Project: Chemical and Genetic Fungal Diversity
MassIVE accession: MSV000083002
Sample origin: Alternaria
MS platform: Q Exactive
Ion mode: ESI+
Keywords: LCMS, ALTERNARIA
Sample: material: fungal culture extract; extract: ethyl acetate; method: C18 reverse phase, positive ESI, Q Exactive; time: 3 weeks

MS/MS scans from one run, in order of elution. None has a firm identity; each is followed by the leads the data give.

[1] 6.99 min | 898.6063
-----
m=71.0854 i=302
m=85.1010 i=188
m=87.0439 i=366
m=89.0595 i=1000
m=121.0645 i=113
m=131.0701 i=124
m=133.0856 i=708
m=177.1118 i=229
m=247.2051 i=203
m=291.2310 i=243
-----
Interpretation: [M+NH4]+ of C45H84O16; a weak lead is CCCCCCCCCc1ccc(OCCOCCOCCOCCOCCOCCOCCOCCOCCOCCOCCOCCOCCOCCOCCO)cc1 or something close to it. Confidence 0.52.
Structure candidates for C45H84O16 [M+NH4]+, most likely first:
CCCCCCCCCc1ccc(OCCOCCOCCOCCOCCOCCOCCOCCOCCOCCOCCOCCOCCOCCOCCO)cc1 (39%)
CCC(C)CCC(CC)c1ccc(OCCOCCOCCOCCOCCOCCOCCOCCOCCOCCOCCOCCOCCOCCOCCO)cc1 (4%)
none of these (57%)
Fragment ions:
71.0854 C5H11+
85.1010 C6H13+
87.0439 C4H7O2+
89.0595 C4H9O2+
121.0645 C8H9O+
131.0701 C6H11O3+
133.0856 C6H13O3+
177.1118 C8H17O4+
247.2051 C17H27O+
291.2310 C19H31O2+

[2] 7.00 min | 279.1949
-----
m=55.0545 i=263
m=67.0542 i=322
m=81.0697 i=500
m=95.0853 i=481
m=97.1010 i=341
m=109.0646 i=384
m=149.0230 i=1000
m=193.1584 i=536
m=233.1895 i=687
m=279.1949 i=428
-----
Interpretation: The ion is C17H27O3+. Confidence 0.99.
Fragment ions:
55.0545 C4H7+
67.0542 C5H7+
81.0697 C6H9+
95.0853 C7H11+
97.1010 C7H13+
109.0646 C7H9O+
193.1584 C13H21O+
233.1895 C16H25O+
279.1949 precursor

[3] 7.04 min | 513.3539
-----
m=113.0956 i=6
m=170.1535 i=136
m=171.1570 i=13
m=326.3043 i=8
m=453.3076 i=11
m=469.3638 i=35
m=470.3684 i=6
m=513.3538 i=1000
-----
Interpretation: The ion is C30H50NaO5+. Another ion of the same compound would help confirm this.

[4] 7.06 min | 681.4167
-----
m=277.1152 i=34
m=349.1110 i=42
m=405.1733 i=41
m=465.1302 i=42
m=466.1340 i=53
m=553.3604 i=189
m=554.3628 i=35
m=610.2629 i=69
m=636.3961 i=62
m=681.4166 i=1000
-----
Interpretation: C36H58N4NaO7+; most likely C36H58N4O7 as [M+Na]+. No structure assigned. This scan alone may not settle the call. Confidence 0.82.
Structure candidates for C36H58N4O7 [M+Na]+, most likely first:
Fusaristatin A, C=C1NC(=O)C(C)C(CCC(C)C(=O)C=CC(C)=CCCC(C)CCCCCC)OC(=O)C(CCC(N)=O)NC(=O)C(C)CNC1=O (41%)
none of these (59%)
Fragment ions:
277.1152 C12H18N2NaO4+
349.1110 C13H18N4NaO6+
405.1733 C17H26N4NaO6+
636.3961 C35H55N3NaO6+
681.4166 precursor

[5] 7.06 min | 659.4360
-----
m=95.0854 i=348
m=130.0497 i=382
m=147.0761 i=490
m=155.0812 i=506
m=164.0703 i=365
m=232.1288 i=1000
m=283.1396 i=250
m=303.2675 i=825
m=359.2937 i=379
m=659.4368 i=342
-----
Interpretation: [M+H]+ of C36H58N4O7; a weak lead is Fusaristatin A, C=C1NC(=O)C(C)C(CCC(C)C(=O)C=CC(C)=CCCC(C)CCCCCC)OC(=O)C(CCC(N)=O)NC(=O)C(C)CNC1=O or something close to it. Confidence 0.69.
Structure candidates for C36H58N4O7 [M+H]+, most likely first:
Fusaristatin A, C=C1NC(=O)C(C)C(CCC(C)C(=O)C=CC(C)=CCCC(C)CCCCCC)OC(=O)C(CCC(N)=O)NC(=O)C(C)CNC1=O (69%)
none of these (31%)
Fragment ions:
95.0854 C7H11+
130.0497 C5H8NO3+
147.0761 C5H11N2O3+
155.0812 C7H11N2O2+
164.0703 C9H10NO2+
232.1288 C9H18N3O4+
283.1396 C12H19N4O4+
303.2675 C21H35O+
359.2937 C24H39O2+
659.4368 precursor

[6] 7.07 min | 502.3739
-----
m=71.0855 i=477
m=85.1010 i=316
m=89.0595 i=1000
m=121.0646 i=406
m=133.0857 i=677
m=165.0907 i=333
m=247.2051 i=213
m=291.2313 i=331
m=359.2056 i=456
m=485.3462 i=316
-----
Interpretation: [M+NH4]+ of C27H48O7; a weak lead is CCCCCCCCCc1ccc(OCCOCCOCCOCCOCCOCCO)cc1 or something close to it. Class: Benzene and substituted derivatives. Confidence 0.51.
Structure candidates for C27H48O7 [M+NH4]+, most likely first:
CCCCCCC(C)(C)c1ccc(OCCOCCOCCOCCOCCOCCO)cc1 (21%)
CCCCCCCCCc1ccc(OCCOCCOCCOCCOCCOCCO)cc1 (14%)
none of these (65%)
Fragment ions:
71.0855 C5H11+
85.1010 C6H13+
121.0646 C8H9O+
165.0907 C10H13O2+
247.2051 C17H27O+
359.2056 C18H31O7+
485.3462 C27H49O7+

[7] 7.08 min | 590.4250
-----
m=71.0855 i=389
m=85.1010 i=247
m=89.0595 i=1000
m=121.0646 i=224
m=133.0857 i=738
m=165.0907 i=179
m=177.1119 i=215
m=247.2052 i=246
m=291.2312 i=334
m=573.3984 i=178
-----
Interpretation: [M+NH4]+ of C31H56O9; a weak lead is CCCCCCCCCc1ccc(OCCOCCOCCOCCOCCOCCOCCOCCO)cc1 or something close to it. Class: Phenol ethers. Confidence 0.52.
Structure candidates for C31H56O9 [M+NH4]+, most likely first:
CCCCCCCCCc1ccc(OCCOCCOCCOCCOCCOCCOCCOCCO)cc1 (30%)
CCCCCCC(C)(C)c1ccc(OCCOCCOCCOCCOCCOCCOCCOCCO)cc1 (20%)
none of these (50%)
Fragment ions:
71.0855 C5H11+
85.1010 C6H13+
121.0646 C8H9O+
165.0907 C10H13O2+
247.2052 C17H27O+
291.2312 C19H31O2+
573.3984 C31H57O9+

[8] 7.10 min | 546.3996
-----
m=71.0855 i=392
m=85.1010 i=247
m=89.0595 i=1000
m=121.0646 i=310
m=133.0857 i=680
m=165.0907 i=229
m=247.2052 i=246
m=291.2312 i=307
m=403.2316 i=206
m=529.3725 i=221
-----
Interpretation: [M+NH4]+ of C29H52O8; a weak lead is CCCCCCCCCc1ccc(OCCOCCOCCOCCOCCOCCOCCO)cc1 or something close to it. Class: Benzene and substituted derivatives. Confidence 0.52.
Structure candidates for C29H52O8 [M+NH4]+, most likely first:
CCCCCCCCCc1ccc(OCCOCCOCCOCCOCCOCCOCCO)cc1 (22%)
CCCCCCC(C)(C)c1ccc(OCCOCCOCCOCCOCCOCCOCCO)cc1 (18%)
none of these (60%)
Fragment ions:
71.0855 C5H11+
85.1010 C6H13+
121.0646 C8H9O+
165.0907 C10H13O2+
247.2052 C17H27O+
291.2312 C19H31O2+
403.2316 C20H35O8+
529.3725 C29H53O8+

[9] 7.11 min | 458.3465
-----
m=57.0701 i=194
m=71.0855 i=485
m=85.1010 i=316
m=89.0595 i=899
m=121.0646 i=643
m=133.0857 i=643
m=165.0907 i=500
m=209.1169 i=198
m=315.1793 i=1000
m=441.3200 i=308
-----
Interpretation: [M+NH4]+ of C25H44O6; a weak lead is CCCCCCCCCc1ccc(OCCOCCOCCOCCOCCO)cc1 or something close to it. Class: Benzene and substituted derivatives. Confidence 0.51.
Structure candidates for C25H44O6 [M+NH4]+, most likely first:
CCCCCCC(C)(C)c1ccc(OCCOCCOCCOCCOCCO)cc1 (28%)
CCCCCCCCCc1ccc(OCCOCCOCCOCCOCCO)cc1 (14%)
none of these (58%)
Fragment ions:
57.0701 C4H9+
71.0855 C5H11+
85.1010 C6H13+
121.0646 C8H9O+
165.0907 C10H13O2+
209.1169 C12H17O3+
315.1793 C16H27O6+
441.3200 C25H45O6+

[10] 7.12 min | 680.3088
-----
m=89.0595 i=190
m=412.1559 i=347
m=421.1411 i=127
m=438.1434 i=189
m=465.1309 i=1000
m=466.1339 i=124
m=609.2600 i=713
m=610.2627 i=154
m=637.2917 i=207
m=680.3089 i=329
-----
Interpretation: Small ions: 89.0595 C4H9O2+. Formula: undetermined. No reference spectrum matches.

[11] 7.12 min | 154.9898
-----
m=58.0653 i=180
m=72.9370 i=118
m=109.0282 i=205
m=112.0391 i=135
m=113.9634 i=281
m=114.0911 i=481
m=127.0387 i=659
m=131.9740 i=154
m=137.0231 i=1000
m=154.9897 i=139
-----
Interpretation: Probably not a sample metabolite as such: iron adduct ion, FeC4H7N2O+. This scan alone may not settle the call. Confidence 0.91.

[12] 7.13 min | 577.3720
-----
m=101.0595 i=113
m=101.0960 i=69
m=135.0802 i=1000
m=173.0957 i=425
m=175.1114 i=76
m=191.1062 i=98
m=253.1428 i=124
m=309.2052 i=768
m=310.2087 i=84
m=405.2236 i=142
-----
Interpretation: C33H53O8+; most likely C33H52O8 as [M+H]+. No structure assigned. Confidence 0.79.
Structure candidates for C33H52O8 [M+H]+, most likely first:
CCCCOCCOCC(O)COc1ccc(C(C)(C)c2ccc(OCC(O)COCCOCCCC)cc2)cc1 (in silico) (17%)
none of these (83%)
Fragment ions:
101.0595 C5H9O2+
101.0960 C6H13O+
135.0802 C9H11O+
173.0957 C12H13O+
175.1114 C12H15O+
191.1062 C12H15O2+
253.1428 C14H21O4+
309.2052 C18H29O4+

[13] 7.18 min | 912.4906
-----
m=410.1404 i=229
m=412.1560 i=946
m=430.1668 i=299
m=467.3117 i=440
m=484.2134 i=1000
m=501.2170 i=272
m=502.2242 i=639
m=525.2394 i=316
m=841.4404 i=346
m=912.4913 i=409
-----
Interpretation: Formula: undetermined. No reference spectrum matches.

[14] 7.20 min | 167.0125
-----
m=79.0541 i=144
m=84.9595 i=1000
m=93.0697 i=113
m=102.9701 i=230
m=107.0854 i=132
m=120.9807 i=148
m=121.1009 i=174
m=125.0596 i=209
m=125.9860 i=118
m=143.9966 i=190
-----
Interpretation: Probably not a sample metabolite as such: calcium adduct ion, CaC5H7N2O2+. This scan alone may not settle the call. Confidence 0.87.

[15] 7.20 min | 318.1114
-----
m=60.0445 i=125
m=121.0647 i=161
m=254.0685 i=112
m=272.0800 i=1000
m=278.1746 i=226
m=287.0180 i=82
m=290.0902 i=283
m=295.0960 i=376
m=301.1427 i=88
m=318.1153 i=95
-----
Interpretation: Small ions: 121.0647 C8H9O+, 60.0445 C2H6NO+. Formula: undetermined. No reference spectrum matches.

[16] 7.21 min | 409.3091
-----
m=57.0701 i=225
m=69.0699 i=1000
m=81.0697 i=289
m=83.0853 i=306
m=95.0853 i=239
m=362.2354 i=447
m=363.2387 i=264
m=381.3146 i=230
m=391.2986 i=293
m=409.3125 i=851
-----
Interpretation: Losses from the precursor: H2O to 391.2986, CO to 381.3146. Small ions: 95.0853 C7H11+, 83.0853 C6H11+, 81.0697 C6H9+, 69.0699 C5H9+, 57.0701 C4H9+. Formula: undetermined. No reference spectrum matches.

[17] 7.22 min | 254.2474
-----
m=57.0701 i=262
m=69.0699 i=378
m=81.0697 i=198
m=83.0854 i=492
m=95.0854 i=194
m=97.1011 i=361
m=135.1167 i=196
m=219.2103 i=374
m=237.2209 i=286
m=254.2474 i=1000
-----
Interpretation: C16H32NO+; most likely C16H31NO as [M+H]+. No structure assigned. Class: Fatty Acyls. Confidence 0.75.
Fragment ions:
57.0701 C4H9+
69.0699 C5H9+
81.0697 C6H9+
83.0854 C6H11+
95.0854 C7H11+
97.1011 C7H13+
135.1167 C10H15+
219.2103 C16H27+
237.2209 C16H29O+
254.2474 precursor

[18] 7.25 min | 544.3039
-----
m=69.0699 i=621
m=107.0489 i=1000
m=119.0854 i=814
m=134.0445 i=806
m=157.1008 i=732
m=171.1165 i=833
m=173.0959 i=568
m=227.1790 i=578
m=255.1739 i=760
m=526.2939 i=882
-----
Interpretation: C34H42NO5+; most likely C34H41NO5 as [M+H]+. No structure assigned. Confidence 0.82.
Structure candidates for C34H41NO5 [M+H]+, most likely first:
Phomapyrrolidone C, CC1=CC2(C)C(=C(C)C3C4CC(C)CC(C)C4C4Oc5ccc(cc5)CC5(O)N=C(O)C6(OC56)C(=O)C2C43)C1C (20%)
none of these (80%)
Fragment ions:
69.0699 C5H9+
107.0489 C7H7O+
119.0854 C9H11+
134.0445 C4H8NO4+
157.1008 C12H13+
171.1165 C13H15+
173.0959 C12H13O+
227.1790 C17H23+
255.1739 C18H23O+
526.2939 C34H40NO4+

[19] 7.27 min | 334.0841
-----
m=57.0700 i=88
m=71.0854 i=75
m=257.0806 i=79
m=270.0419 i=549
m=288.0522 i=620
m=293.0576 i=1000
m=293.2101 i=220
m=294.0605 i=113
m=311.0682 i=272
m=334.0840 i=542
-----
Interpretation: Small ions: 71.0854 C5H11+, 57.0700 C4H9+. Formula: undetermined. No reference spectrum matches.

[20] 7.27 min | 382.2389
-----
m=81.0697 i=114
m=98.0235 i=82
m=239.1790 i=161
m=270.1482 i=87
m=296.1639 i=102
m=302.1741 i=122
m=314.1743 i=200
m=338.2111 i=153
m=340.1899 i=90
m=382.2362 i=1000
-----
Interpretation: Small ions: 98.0235 C4H4NO2+, 81.0697 C6H9+. Formula: undetermined. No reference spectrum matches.

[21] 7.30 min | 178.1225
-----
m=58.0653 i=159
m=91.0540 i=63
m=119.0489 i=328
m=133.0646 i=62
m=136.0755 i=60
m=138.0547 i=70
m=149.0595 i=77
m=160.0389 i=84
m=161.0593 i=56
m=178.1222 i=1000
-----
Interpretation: Best ion formula, uncertain: C11H16NO+. Confidence 0.81.
Fragment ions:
58.0653 C3H8N+
91.0540 C7H7+
119.0489 C8H7O+
133.0646 C9H9O+
136.0755 C8H10NO+
178.1222 precursor

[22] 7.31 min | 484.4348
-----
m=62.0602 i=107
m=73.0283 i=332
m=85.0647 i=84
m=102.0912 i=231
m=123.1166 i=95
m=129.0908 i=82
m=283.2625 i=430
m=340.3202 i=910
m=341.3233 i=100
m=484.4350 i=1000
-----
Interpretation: Best ion formula, uncertain: C29H58NO4+. Confidence 0.88.
Fragment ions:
62.0602 C2H8NO+
73.0283 C3H5O2+
85.0647 C5H9O+
102.0912 C5H12NO+
123.1166 C9H15+
129.0908 C7H13O2+
283.2625 C18H35O2+
340.3202 C21H42NO2+
484.4350 precursor

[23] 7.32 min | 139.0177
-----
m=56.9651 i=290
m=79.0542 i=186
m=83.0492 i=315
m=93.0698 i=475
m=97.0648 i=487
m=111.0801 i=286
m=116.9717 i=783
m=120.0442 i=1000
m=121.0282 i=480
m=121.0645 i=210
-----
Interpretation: Formula: undetermined. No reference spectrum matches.

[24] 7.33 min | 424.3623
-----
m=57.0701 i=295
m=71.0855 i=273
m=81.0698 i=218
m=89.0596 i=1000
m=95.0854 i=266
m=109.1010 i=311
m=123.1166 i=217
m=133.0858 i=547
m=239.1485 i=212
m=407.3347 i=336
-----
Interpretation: [M+NH4]+ of C22H46O6; probably Laureth-5, CCCCCCCCCCCCOCCOCCOCCOCCOCCO or a near isomer. Class: Organooxygen compounds. Confidence 0.72.
Structure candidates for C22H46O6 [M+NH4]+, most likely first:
Laureth-5, CCCCCCCCCCCCOCCOCCOCCOCCOCCO (18%)
CCCCCCCCCCC(C)OCCOCCOCCOCCOCCO (8%)
CCCCCCCCCC(CC)OCCOCCOCCOCCOCCO (5%)
none of these (69%)
Fragment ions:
57.0701 C4H9+
71.0855 C5H11+
81.0698 C6H9+
95.0854 C7H11+
109.1010 C8H13+
123.1166 C9H15+
239.1485 C10H23O6+
407.3347 C22H47O6+

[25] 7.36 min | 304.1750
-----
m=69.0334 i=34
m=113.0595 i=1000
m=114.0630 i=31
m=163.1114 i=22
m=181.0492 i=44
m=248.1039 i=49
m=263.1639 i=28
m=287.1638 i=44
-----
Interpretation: [M+NH4]+ of C14H22O6; a weak lead is C=C(C)C(=O)OCCOCCOCCOC(=O)C(=C)C or something close to it. Class: Carboxylic acids and derivatives. Confidence 0.52.
Structure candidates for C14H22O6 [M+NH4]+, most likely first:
C=C(C)C(=O)OCCOCCOCCOC(=O)C(=C)C (42%)
none of these (58%)
Fragment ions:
113.0595 C6H9O2+

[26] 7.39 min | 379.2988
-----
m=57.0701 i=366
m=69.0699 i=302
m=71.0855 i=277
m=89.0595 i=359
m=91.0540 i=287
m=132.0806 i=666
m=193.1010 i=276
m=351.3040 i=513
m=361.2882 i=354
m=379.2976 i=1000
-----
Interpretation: The ion is C27H39O+. Confidence 0.92.
Fragment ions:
57.0701 C4H9+
69.0699 C5H9+
71.0855 C5H11+
91.0540 C7H7+
193.1010 C15H13+
351.3040 C26H39+
361.2882 C27H37+
379.2976 precursor

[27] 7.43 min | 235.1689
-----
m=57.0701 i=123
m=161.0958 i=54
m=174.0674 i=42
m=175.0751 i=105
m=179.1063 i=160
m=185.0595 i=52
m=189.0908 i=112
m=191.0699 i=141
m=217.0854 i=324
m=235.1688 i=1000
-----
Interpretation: C15H23O2+; most likely C15H22O2 as [M+H]+. No structure assigned.

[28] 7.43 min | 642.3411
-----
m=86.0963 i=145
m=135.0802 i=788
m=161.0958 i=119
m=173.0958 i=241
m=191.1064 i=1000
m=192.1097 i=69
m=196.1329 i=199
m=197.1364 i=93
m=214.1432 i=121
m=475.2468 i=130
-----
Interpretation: Tentatively CC(C)(c1ccc(OCC(O)COc2ccc(C(C)(C)c3ccc(OCC4CO4)cc3)cc2)cc1)c1ccc(OCC2CO2)cc1 (C39H44O7, [M+NH4]+). Class: Benzene and substituted derivatives. Confidence 0.67.
Structure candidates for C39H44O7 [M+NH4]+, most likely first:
CC(C)(c1ccc(OCC(O)COc2ccc(C(C)(C)c3ccc(OCC4CO4)cc3)cc2)cc1)c1ccc(OCC2CO2)cc1 (67%)
none of these (33%)
Fragment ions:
135.0802 C9H11O+
161.0958 C11H13O+
173.0958 C12H13O+
191.1064 C12H15O2+
196.1329 C11H18NO2+
214.1432 C11H20NO3+
475.2468 C30H35O5+

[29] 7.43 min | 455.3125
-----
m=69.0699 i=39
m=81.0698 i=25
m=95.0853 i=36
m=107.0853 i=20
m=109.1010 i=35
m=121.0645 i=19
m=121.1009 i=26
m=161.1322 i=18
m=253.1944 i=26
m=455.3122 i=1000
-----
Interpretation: Best ion formula, uncertain: C27H44NaO4+. Confidence 0.84.
Fragment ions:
69.0699 C5H9+
81.0698 C6H9+
95.0853 C7H11+
107.0853 C8H11+
109.1010 C8H13+
121.0645 C8H9O+
121.1009 C9H13+
161.1322 C12H17+
253.1944 C19H25+
455.3122 precursor

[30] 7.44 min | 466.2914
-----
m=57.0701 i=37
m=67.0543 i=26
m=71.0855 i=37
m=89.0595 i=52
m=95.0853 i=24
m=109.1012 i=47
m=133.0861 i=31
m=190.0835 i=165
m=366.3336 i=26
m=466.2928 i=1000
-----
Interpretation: Tentatively the lipid FA 18:2 amide of tyrosine (C27H41NO4, [M+Na]+). Another ion of the same compound would help confirm this. Confidence 0.66.
Fragment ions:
57.0701 C4H9+
67.0543 C5H7+
71.0855 C5H11+
95.0853 C7H11+
109.1012 C8H13+
190.0835 C9H13NNaO2+
466.2928 precursor

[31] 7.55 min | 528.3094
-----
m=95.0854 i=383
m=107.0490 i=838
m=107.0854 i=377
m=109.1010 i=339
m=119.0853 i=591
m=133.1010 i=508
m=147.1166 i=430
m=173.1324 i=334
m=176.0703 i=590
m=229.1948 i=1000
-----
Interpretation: Best ion formula, uncertain: C34H42NO4+. Confidence 0.77.
Structure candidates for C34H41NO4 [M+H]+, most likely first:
C=CC(C)=CC1(C)C=C(C)C2C3CC(C)CC(C)C3C3Oc4ccc(cc4)CC4C(=O)NC(=O)C4C(=O)C1C32 (14%)
C=CC(C)=CC1(C)C=C(C)C2C3CC(C)CC(C)C3C3Oc4ccc(cc4)CC4(O)C=C(C(=O)N4)C(=O)C1C32 (10%)
Phomapyrrolidone B, CC1=CC2(C)C(=C(C)C3C4CC(C)CC(C)C4C4Oc5ccc(cc5)CC5C(O)=NC(=O)C5C(=O)C2C43)C1C (8%)
CC1=CC2(C)C(=C(C)C3C4CC(C)CC(C)C4C4Oc5ccc(cc5)CC5(O)C=C(C(=O)C2C43)C(O)=N5)C1C (3%)
none of these (65%)
Fragment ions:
95.0854 C7H11+
107.0490 C7H7O+
107.0854 C8H11+
109.1010 C8H13+
119.0853 C9H11+
133.1010 C10H13+
147.1166 C11H15+
173.1324 C13H17+
176.0703 C10H10NO2+
229.1948 C17H25+

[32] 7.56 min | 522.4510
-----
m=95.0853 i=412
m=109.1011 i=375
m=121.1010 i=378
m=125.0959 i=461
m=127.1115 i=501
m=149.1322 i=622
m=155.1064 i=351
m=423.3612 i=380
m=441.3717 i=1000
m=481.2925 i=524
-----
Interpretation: C32H60NO4+; most likely C32H56O4 as [M+NH4]+. No structure assigned. Confidence 0.83.
Fragment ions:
95.0853 C7H11+
109.1011 C8H13+
121.1010 C9H13+
125.0959 C8H13O+
127.1115 C8H15O+
149.1322 C11H17+
155.1064 C9H15O2+
423.3612 C30H47O+
441.3717 C30H49O2+

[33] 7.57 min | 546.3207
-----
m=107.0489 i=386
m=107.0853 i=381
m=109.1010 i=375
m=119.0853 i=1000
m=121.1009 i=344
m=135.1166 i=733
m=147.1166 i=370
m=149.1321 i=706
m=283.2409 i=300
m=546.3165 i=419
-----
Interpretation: C34H44NO5+; most likely C34H43NO5 as [M+H]+. No structure assigned. Confidence 0.87.
Fragment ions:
107.0489 C7H7O+
107.0853 C8H11+
109.1010 C8H13+
119.0853 C9H11+
121.1009 C9H13+
135.1166 C10H15+
147.1166 C11H15+
149.1321 C11H17+
283.2409 C21H31+
546.3165 precursor

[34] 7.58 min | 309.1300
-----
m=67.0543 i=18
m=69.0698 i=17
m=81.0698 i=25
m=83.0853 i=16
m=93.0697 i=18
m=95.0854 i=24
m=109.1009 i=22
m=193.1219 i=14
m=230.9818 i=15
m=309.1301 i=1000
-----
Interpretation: C14H22NaO6+; most likely C14H22O6 as [M+Na]+. No structure assigned. Confidence 0.79.
Fragment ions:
67.0543 C5H7+
69.0698 C5H9+
81.0698 C6H9+
83.0853 C6H11+
93.0697 C7H9+
95.0854 C7H11+
109.1009 C8H13+
193.1219 C12H17O2+
309.1301 precursor
